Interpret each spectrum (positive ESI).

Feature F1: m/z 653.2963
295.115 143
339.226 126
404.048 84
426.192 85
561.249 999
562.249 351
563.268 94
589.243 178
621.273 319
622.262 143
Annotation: Ion C37H41N4O7+, likely [M+H]+ of C37H40N4O7; structure open. A better scan would help confirm this. Retention time: 10.8 min.
Fragment ions: 295.115 C13H17N3O5+•; 426.192 C24H28NO6+; 561.249 C34H33N4O4+ (loss of C3H8O3); 589.243 C35H33N4O5+ (loss of C2H8O2); 621.273 C36H37N4O6+ (loss of CH4O)
Ranked candidates for C37H40N4O7 [M+H]+: C=Cc1c2[nH]c(c1C)C=C1N=C(C(=C(O)C(=O)OC)C3=NC(=CC4=NC(=C2)C(C)=C4CC)C(C)=C3C(=O)OC)C(CCC(=O)OC)C1C 10%; C=Cc1c(C)c2cc3nc(c4c5nc(cc6[nH]c(cc1[nH]2)c(C)c6CC)C(C)=C5C(=O)OC4(OC)C(=O)OC)C(CCC(=O)OC)C3C 7%; C=CC1=C(C)C2=NC1=Cc1[nH]c(c(CC)c1C)C=C1N=C(C(C(=O)OC)=C1C)C(C(=O)OC)=C1N=C(C2=CO)C(C)C1CCC(=O)OC 6%; not listed 77%

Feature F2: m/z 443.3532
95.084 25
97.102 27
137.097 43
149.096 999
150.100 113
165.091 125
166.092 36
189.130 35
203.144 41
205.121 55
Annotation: Ion formula probably C29H47O3+. Another ion of the same compound would help confirm this. Retention time: 11.3 min.
Fragment ions: 137.097 C9H13O+; 149.096 C10H13O+; 165.091 C10H13O2+

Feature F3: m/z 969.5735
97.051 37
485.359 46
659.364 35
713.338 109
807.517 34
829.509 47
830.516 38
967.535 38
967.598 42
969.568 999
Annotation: Precursor loses C6H10O5 to 807.517. Fragments with one fitting formula: 97.051 C3H5N4+. No formula scored well. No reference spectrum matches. Retention time: 11.3 min.

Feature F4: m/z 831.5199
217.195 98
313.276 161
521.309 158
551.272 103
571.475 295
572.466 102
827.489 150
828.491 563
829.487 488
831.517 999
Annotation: No formula scored well. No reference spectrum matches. Retention time: 12.0 min.

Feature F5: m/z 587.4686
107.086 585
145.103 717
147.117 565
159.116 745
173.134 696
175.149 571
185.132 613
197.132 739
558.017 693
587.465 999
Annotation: Ion formula probably C37H63O5+. This spectrum alone may not be enough to confirm it. Retention time: 13.1 min.
Fragment ions: 107.086 C8H11+; 147.117 C11H15+; 175.149 C13H19+; 185.132 C14H17+; 197.132 C15H17+; 587.465 C37H63O5+ (precursor)

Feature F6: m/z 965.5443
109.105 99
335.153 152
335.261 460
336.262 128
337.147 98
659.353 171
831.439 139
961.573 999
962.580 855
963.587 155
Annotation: No formula scored well. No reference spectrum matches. Retention time: 13.4 min.

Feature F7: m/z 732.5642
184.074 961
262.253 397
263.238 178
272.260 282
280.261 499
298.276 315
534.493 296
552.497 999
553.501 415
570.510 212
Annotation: Precursor loses C6H10O5 to 570.510, C6H12O6 to 552.497. No formula scored well. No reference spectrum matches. Retention time: 13.5 min.

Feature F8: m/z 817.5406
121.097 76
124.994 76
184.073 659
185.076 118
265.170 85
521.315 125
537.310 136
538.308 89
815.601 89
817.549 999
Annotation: Fragments with one fitting formula: 121.097 C4H13N2O2+. No formula scored well. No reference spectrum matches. Retention time: 13.6 min.

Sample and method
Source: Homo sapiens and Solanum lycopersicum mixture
Mass spectrometer: maXis
Serum percent: 0
Material: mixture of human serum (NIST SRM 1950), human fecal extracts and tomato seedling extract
Extract: 70/30 methanol/water, SPE Oasis HLB
Study: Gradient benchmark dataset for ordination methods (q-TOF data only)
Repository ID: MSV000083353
